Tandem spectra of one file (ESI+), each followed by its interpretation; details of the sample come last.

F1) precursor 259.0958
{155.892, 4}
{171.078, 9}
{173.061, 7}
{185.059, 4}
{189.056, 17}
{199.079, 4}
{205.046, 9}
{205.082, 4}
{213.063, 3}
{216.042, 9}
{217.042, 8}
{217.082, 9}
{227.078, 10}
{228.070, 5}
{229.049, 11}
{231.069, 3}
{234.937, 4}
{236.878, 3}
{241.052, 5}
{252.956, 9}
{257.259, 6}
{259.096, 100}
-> Ion formula C15H15O4+; adduct and structure open. A better scan would help confirm this. Retention time: 608 s.

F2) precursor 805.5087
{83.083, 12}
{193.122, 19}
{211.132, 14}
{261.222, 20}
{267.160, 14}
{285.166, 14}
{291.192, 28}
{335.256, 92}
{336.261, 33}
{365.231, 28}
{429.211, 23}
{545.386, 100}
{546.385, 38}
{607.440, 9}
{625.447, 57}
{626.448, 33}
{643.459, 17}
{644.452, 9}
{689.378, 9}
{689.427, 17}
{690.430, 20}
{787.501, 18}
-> Losses from the precursor: H2O to 787.501, C6H10O5 to 643.459, C6H12O6 to 625.447. No formula scored well. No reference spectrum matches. Retention time: 608 s.

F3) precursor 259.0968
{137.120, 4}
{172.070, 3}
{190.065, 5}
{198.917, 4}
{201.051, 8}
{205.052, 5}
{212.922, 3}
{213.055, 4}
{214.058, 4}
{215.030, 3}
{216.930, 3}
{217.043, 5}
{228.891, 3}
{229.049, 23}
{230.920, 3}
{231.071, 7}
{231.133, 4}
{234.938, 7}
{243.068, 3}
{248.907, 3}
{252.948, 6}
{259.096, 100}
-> Best ion formula, uncertain: C15H15O4+. Retention time: 609 s.

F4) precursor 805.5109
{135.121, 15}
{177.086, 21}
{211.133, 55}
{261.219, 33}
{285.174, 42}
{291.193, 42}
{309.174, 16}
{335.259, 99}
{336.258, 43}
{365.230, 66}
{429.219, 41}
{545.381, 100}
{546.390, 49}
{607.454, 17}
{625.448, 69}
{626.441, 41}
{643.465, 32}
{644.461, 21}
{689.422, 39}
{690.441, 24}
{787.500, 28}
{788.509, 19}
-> Losses from the precursor: H2O to 787.500, C6H12O6 to 625.448. No formula scored well. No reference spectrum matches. Retention time: 609 s.

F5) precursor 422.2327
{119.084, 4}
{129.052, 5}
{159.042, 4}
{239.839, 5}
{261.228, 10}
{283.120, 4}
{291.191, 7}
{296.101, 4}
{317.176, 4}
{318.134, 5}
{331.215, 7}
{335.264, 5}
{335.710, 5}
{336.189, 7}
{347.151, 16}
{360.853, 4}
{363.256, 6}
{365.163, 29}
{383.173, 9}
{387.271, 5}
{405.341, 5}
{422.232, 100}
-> Best ion formula, uncertain: C26H32NO4+. This ion alone may not settle the call. Retention time: 610 s.

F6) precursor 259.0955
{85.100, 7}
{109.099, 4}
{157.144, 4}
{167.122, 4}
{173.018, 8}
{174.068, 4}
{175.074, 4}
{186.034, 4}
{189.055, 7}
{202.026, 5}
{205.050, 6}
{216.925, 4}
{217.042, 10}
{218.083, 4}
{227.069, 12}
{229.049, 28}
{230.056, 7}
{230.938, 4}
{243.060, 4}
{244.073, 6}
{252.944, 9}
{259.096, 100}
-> Best ion formula, uncertain: C15H15O4+. Retention time: 610 s.

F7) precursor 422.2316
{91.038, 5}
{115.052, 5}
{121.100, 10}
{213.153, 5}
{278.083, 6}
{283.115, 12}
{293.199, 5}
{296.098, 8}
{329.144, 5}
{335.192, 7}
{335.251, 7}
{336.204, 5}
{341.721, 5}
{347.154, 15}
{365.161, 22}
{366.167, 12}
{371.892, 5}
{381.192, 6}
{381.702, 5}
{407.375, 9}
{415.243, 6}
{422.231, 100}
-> Losses from the precursor: C4H8 to 366.167. Fragments with one fitting formula: 91.038 C3H7O3+. No formula scored well. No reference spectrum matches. Retention time: 611 s.

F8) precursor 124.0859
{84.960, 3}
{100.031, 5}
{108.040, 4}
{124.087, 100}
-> Best ion formula, uncertain: C6H10N3+. A better scan would help confirm this. Retention time: 612 s.

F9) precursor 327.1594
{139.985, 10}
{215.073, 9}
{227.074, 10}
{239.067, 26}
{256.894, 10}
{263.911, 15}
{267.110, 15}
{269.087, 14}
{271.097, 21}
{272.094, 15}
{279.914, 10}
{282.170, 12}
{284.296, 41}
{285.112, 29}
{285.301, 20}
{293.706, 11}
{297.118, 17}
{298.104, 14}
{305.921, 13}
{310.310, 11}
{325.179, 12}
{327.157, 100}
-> Ion formula C20H23O4+; adduct and structure open. A better scan would help confirm this. Some main peaks are unassigned, so the spectrum may be mixed. Retention time: 613 s.

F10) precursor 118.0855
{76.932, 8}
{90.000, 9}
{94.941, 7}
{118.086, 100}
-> Best ion formula, uncertain: C5H12NO2+. A better scan would help confirm this. Retention time: 614 s.

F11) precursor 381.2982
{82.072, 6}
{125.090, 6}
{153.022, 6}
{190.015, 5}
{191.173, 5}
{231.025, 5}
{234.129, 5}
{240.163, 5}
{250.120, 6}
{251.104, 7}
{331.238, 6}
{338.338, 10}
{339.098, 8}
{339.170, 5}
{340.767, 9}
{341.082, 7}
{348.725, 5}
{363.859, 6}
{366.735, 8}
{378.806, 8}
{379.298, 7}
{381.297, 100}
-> Best ion formula, uncertain: C23H41O4+. A better scan would help confirm this. Retention time: 614 s.

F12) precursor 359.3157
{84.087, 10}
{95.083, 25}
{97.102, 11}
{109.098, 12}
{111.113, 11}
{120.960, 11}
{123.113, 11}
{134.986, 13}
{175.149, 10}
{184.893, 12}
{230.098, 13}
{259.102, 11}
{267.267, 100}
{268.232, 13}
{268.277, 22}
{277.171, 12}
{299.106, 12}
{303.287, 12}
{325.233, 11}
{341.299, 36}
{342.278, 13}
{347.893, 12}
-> Ion formula C21H43O4+; adduct and structure open. Some main peaks are unassigned, so the spectrum may be mixed. Retention time: 614 s.

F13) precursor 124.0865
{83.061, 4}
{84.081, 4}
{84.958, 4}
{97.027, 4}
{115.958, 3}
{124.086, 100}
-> Best ion formula, uncertain: C6H10N3+. Retention time: 615 s.

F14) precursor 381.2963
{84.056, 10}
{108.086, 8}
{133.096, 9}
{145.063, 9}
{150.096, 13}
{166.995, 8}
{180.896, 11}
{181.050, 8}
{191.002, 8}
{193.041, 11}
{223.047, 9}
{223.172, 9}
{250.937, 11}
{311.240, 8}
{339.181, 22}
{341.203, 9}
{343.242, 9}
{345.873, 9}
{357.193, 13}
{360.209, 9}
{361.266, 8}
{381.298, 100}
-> Best ion formula, uncertain: C23H41O4+. A better scan would help confirm this. Retention time: 615 s.

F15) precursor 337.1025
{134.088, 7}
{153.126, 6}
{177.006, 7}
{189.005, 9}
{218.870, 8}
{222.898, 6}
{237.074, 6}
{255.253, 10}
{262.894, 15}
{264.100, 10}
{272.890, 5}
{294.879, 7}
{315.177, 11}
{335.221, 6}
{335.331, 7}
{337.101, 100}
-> Best ion formula, uncertain: C18H18NaO5+. A better scan would help confirm this. Retention time: 617 s.

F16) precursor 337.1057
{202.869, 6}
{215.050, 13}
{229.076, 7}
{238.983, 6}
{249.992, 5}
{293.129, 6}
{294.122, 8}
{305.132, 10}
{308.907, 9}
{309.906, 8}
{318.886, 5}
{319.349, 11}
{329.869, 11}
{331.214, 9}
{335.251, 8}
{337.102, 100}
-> Best ion formula, uncertain: C18H18NaO5+. A better scan would help confirm this. Retention time: 618 s.

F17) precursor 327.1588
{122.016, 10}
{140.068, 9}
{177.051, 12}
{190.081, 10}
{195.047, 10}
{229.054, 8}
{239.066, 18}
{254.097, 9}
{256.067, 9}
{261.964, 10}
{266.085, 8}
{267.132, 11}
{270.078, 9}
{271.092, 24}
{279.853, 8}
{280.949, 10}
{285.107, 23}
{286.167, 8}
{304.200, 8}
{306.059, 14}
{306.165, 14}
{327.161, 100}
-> Best ion formula, uncertain: C20H23O4+. Some main peaks are unassigned, so the spectrum may be mixed. Retention time: 618 s.

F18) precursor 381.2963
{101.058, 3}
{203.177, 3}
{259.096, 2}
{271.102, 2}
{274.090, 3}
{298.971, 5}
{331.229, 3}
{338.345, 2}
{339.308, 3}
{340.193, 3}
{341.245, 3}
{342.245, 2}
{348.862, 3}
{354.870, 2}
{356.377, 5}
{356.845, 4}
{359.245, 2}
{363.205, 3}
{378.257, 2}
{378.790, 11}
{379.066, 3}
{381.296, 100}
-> Best ion formula, uncertain: C23H41O4+. A better scan would help confirm this. Retention time: 621 s.

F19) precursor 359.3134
{81.069, 30} [C6H9+]
{83.083, 25}
{85.100, 35} [C6H13+]
{86.104, 14}
{95.085, 13} [C7H11+]
{97.100, 15}
{99.117, 30} [C7H15+]
{103.072, 18}
{111.118, 11} [C8H15+]
{112.117, 12}
{179.088, 12}
{206.071, 12}
{229.087, 26}
{267.205, 15}
{267.232, 11}
{267.267, 100} [C18H35O+ (loss of C3H8O3)]
{268.271, 14}
{270.883, 14}
{287.123, 16}
{319.087, 12}
{323.179, 13}
{341.304, 73} [C21H41O3+ (loss of H2O)]
-> Tentatively the lipid MG 18:0 (C21H42O4, [M+H]+). Confidence 0.52. Retention time: 621 s.

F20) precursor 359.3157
{81.070, 9} [C6H9+]
{83.084, 13}
{85.101, 10} [C6H13+]
{95.084, 32}
{97.098, 5}
{99.080, 5} [C6H11O+]
{109.100, 22} [C8H13+]
{123.114, 4}
{125.133, 5} [C9H17+]
{137.130, 14}
{141.163, 5} [C10H21+]
{189.010, 5}
{193.193, 5} [C14H25+]
{249.262, 8}
{267.268, 100} [C18H35O+ (loss of C3H8O3)]
{268.272, 24}
{281.040, 5}
{285.279, 16} [C18H37O2+ (loss of C3H6O2)]
{341.305, 99} [C21H41O3+ (loss of H2O)]
{342.310, 5}
{357.320, 5}
{359.319, 8} [C21H43O4+ precursor]
-> Tentatively the lipid MG 18:0 (C21H42O4, [M+H]+). Confidence 0.65. Retention time: 622 s.

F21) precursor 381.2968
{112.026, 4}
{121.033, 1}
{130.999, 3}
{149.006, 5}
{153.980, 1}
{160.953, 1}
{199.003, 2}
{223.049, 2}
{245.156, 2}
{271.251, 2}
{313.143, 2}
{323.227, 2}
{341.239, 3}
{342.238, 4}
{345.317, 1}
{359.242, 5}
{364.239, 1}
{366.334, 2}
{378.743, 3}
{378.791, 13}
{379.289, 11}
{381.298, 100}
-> Ion formula C21H42NaO4+; adduct and structure open. This ion alone may not settle the call. Retention time: 624 s.

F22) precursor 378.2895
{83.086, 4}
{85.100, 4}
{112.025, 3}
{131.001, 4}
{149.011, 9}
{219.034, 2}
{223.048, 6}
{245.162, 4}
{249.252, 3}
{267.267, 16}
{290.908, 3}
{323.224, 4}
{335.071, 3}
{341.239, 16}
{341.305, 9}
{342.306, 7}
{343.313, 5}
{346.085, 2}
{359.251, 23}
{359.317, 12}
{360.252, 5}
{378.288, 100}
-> Fragments with one fitting formula: 85.100 C6H13+, 83.086 C6H11+. No formula scored well. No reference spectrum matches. Retention time: 624 s.

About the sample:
Organism: Citrus sinensis
Instrument: maXis 4G
Preparation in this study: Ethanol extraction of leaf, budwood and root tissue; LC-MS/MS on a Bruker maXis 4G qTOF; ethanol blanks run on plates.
Strain: Valencia scion
Extract: ethanol
Genotype: rootstock Swingle
Disease rating: 3.5
Material: Leaf
Setting: orchard grove
Data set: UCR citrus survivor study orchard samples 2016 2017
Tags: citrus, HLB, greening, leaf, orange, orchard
